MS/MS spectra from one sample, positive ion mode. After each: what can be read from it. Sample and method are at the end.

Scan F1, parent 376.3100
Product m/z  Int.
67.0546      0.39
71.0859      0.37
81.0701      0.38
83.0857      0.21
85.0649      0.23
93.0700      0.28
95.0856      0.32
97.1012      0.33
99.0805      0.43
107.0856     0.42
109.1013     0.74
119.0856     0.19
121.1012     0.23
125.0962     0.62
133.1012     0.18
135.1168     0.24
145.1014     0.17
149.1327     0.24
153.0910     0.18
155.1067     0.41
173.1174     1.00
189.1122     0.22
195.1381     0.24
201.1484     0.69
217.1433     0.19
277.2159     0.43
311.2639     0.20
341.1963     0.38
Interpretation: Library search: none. No formula scored well. Low-mass fragments fit 109.1013 C8H13+, 107.0856 C8H11+, 97.1012 C7H13+, 95.0856 C7H11+, 93.0700 C7H9+, 81.0701 C6H9+, 71.0859 C5H11+, 67.0546 C5H7+. Elutes at 283 s.

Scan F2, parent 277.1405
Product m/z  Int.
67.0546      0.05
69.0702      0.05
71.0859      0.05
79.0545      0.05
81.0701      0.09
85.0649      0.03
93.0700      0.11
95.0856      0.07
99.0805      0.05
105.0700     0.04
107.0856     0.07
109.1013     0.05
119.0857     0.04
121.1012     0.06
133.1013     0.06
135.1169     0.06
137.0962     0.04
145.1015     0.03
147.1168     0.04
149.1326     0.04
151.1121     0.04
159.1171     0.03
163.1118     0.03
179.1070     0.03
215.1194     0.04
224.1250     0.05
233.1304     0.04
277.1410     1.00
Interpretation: Fragment formulas: 107.0856 C8H11+, 93.0700 C7H9+, 81.0701 C6H9+. C14H22NaO4+; most likely C14H22O4 as [M+Na]+. No structure assigned. Elutes at 279 s.

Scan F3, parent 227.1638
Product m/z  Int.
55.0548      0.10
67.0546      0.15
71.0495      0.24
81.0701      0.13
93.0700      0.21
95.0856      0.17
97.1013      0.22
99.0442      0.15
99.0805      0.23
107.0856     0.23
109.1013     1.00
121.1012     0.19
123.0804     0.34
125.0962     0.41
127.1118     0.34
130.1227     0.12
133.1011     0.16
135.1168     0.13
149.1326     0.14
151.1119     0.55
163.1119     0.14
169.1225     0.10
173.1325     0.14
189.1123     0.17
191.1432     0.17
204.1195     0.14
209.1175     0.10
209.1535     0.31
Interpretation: Main product ions: 151.1119 C10H15O+, 127.1118 C8H15O+, 109.1013 C8H13+. C13H23O3+; most likely C13H22O3 as [M+H]+. No structure assigned. Elutes at 274 s.

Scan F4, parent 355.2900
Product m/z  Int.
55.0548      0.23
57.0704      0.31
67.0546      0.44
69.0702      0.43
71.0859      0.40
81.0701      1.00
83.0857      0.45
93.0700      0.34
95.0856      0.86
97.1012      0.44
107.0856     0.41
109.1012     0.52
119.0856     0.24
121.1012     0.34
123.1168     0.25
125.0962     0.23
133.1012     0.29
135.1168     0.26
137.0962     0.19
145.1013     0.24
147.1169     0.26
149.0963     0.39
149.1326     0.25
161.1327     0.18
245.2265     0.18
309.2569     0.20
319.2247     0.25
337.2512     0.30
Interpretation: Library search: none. No formula scored well. Low-mass fragments fit 109.1012 C8H13+, 107.0856 C8H11+, 97.1012 C7H13+, 95.0856 C7H11+, 83.0857 C6H11+, 81.0701 C6H9+, 69.0702 C5H9+, 67.0546 C5H7+. Elutes at 289 s.

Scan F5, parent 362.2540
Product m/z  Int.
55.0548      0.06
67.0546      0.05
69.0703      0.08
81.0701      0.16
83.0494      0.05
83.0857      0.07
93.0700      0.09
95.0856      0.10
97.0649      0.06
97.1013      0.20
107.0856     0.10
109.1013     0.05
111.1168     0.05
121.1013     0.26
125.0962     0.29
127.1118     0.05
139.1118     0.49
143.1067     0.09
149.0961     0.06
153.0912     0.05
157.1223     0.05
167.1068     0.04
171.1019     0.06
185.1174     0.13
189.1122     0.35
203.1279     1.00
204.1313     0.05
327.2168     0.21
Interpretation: C18H36NO6+; most likely C18H32O6 as [M+NH4]+. No structure assigned. A better scan would help confirm this. Elutes at 281 s.

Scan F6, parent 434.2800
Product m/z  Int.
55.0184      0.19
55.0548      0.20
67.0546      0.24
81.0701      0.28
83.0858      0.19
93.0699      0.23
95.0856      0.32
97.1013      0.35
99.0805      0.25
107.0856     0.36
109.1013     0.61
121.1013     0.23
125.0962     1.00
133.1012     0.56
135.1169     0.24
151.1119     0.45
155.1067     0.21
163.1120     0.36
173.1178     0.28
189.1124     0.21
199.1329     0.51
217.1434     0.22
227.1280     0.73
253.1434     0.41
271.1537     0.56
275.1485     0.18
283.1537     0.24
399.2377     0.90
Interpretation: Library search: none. No formula scored well. Low-mass fragments fit 173.1178 C9H17O3+, 151.1119 C10H15O+, 109.1013 C8H13+, 107.0856 C8H11+, 97.1013 C7H13+, 95.0856 C7H11+, 81.0701 C6H9+, 67.0546 C5H7+. Elutes at 285 s.

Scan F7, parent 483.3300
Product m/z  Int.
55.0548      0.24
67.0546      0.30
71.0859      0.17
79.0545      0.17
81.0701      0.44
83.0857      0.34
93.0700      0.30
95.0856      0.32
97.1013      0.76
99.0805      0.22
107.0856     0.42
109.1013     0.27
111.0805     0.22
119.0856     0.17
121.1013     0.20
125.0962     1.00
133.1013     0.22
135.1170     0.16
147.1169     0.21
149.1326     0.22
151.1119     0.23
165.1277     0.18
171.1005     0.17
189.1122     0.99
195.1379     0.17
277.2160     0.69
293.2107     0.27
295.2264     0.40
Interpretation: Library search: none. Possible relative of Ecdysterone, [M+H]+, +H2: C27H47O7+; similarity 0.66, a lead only. Ranked ion formulas (unconfirmed): C27H47O7+ (score 0.43, explains 100%); C25H48NaO7+ (score 0.09, explains 93%). Low-mass fragments fit 109.1013 C8H13+, 107.0856 C8H11+, 97.1013 C7H13+, 95.0856 C7H11+, 93.0700 C7H9+, 83.0857 C6H11+, 81.0701 C6H9+, 67.0546 C5H7+. Elutes at 286 s.

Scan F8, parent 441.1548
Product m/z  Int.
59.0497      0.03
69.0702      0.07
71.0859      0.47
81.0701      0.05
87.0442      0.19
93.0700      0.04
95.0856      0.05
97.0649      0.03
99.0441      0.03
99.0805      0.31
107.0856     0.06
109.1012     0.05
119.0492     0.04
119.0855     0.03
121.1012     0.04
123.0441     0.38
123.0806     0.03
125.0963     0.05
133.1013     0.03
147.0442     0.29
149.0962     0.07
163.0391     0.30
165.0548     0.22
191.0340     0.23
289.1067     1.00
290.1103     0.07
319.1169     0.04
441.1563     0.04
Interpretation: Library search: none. Ranked ion formulas (unconfirmed): C24H25O8+ (score 0.85, explains 100%). Low-mass fragments fit 109.1012 C8H13+, 107.0856 C8H11+, 87.0442 C4H7O2+, 81.0701 C6H9+, 71.0859 C5H11+, 69.0702 C5H9+. Elutes at 278 s.

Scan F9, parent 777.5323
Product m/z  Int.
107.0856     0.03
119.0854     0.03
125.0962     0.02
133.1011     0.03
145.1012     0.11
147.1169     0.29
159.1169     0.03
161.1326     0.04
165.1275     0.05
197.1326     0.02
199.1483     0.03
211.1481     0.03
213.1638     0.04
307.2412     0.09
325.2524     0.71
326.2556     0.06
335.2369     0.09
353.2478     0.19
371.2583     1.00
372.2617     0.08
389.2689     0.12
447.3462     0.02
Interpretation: Main product ions: 371.2583 C24H35O3+, 325.2524 C23H33O+, 147.1169 C11H15+. Ion formula probably C48H73O8+. Elutes at 289 s.

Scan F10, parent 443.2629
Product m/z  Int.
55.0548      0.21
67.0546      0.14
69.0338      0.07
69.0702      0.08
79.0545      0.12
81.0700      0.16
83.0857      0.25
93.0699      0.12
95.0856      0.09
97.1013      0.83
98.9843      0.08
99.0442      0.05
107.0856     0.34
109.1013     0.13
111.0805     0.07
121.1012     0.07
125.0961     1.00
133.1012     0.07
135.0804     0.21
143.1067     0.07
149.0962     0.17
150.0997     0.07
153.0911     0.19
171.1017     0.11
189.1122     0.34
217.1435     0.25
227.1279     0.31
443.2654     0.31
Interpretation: Ion formula probably C23H39O8+. Elutes at 289 s.

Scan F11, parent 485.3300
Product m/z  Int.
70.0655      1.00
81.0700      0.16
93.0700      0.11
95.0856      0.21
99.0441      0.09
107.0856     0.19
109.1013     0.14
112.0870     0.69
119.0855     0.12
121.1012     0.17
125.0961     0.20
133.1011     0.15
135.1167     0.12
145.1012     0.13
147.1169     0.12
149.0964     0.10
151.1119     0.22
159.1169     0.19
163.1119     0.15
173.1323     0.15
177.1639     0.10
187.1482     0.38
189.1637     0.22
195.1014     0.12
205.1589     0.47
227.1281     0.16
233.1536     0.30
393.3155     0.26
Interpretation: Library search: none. No formula scored well. Low-mass fragments fit 173.1323 C13H17+, 159.1169 C12H15+, 112.0870 C5H10N3+, 109.1013 C8H13+, 107.0856 C8H11+, 95.0856 C7H11+, 81.0700 C6H9+, 70.0655 C4H8N+. Elutes at 274 s.

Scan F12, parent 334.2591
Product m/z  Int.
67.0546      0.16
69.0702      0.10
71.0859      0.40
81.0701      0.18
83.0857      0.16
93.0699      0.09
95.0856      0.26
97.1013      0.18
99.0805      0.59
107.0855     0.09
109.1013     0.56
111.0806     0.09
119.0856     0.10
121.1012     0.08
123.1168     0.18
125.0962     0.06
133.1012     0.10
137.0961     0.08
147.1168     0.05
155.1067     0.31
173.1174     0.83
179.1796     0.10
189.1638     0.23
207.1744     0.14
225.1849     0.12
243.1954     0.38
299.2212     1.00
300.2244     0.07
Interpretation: C17H36NO5+; most likely C17H32O5 as [M+NH4]+. No structure assigned. Elutes at 276 s.

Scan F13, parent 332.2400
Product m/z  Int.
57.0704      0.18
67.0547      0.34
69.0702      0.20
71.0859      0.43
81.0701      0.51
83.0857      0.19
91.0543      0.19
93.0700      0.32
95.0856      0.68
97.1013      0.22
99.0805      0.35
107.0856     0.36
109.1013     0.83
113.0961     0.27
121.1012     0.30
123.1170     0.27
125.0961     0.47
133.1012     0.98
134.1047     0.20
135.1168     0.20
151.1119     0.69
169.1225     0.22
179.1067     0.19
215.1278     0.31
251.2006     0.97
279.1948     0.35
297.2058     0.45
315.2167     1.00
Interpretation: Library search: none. No formula scored well. Low-mass fragments fit 123.1170 C9H15+, 109.1013 C8H13+, 107.0856 C8H11+, 95.0856 C7H11+, 93.0700 C7H9+, 81.0701 C6H9+, 71.0859 C5H11+, 67.0547 C5H7+. Elutes at 279 s.

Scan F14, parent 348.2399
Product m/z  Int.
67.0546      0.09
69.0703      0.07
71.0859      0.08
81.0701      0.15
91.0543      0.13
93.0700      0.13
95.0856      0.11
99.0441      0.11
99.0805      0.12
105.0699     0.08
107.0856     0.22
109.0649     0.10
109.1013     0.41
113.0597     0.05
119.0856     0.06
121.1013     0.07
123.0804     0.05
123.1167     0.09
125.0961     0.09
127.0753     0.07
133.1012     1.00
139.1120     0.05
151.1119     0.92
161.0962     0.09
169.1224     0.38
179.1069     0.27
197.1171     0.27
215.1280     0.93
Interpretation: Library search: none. Ranked ion formulas (unconfirmed): C17H34NO6+ (score 0.31, explains 95%). Low-mass fragments fit 123.1167 C9H15+, 109.1013 C8H13+, 107.0856 C8H11+, 95.0856 C7H11+, 93.0700 C7H9+, 91.0543 C7H7+, 81.0701 C6H9+, 67.0546 C5H7+. Elutes at 280 s.

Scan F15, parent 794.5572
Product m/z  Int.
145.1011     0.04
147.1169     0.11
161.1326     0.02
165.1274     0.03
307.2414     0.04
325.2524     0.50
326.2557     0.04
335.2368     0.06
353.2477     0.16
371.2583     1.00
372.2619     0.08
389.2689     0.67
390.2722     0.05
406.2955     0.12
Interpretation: C48H76NO8+; most likely C24H36O4 as [2M+NH4]+. No structure assigned. Likely class: Steroids and steroid derivatives. This ion alone may not settle the call. Elutes at 289 s.

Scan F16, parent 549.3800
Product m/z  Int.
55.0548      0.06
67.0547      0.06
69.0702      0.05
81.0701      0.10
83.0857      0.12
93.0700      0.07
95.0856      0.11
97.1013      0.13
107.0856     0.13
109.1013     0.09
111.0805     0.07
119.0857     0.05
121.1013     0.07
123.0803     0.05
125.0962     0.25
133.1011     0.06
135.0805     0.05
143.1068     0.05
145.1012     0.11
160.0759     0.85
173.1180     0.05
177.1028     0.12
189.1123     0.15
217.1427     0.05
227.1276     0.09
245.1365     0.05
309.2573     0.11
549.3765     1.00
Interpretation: Ion formula probably C32H53O7+. This ion alone may not settle the call. Elutes at 280 s.

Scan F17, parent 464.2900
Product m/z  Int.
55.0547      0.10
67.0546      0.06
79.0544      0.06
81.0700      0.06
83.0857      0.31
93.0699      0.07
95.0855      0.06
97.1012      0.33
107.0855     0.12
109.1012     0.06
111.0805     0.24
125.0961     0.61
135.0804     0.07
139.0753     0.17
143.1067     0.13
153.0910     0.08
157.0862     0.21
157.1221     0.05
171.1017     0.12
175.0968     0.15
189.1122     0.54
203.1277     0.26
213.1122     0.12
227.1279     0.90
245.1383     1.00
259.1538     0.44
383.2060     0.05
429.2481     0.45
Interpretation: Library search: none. No formula scored well. Low-mass fragments fit 157.0862 C8H13O3+, 109.1012 C8H13+, 107.0855 C8H11+, 97.1012 C7H13+, 93.0699 C7H9+, 83.0857 C6H11+, 67.0546 C5H7+, 55.0547 C4H7+. Elutes at 274 s.

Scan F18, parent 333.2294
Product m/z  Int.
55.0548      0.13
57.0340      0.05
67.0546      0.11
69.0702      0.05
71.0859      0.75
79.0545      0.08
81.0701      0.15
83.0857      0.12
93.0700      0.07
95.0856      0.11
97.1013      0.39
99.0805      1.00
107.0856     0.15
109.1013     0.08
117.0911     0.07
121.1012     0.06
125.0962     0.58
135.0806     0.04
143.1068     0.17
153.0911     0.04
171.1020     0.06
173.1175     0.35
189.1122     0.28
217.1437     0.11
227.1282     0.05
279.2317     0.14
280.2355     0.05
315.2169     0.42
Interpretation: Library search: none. Ranked ion formulas (unconfirmed): C18H29N4O2+ (score 0.11, explains 84%). Low-mass fragments fit 107.0856 C8H11+, 97.1013 C7H13+, 95.0856 C7H11+, 83.0857 C6H11+, 81.0701 C6H9+, 71.0859 C5H11+, 67.0546 C5H7+, 55.0548 C4H7+. Elutes at 285 s.

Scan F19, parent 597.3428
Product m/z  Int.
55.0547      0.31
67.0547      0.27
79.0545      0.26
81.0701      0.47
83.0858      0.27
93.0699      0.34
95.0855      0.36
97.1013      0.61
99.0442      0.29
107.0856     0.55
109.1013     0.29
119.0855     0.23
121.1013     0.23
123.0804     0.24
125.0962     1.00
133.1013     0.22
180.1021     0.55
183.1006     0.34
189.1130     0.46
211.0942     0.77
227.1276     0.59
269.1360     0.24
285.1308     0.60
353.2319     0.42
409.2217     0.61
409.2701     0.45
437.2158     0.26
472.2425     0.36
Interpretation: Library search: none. No formula scored well. Low-mass fragments fit 109.1013 C8H13+, 107.0856 C8H11+, 97.1013 C7H13+, 95.0855 C7H11+, 93.0699 C7H9+, 81.0701 C6H9+, 67.0547 C5H7+, 55.0547 C4H7+. Elutes at 287 s.

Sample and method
Organism: Homo sapiens
Mass spectrometer: Q Exactive
Study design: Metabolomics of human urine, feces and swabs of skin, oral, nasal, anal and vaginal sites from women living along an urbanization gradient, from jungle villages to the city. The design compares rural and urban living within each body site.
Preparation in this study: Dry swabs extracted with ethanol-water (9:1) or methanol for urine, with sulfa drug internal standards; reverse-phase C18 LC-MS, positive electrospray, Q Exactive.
Material: feces
Extract: ethanol-water (9:1)
Clinical group: healthy
Method: C18 positive ESI, Q Exactive
Dataset: Amerindians UrbanizationGradient
MassIVE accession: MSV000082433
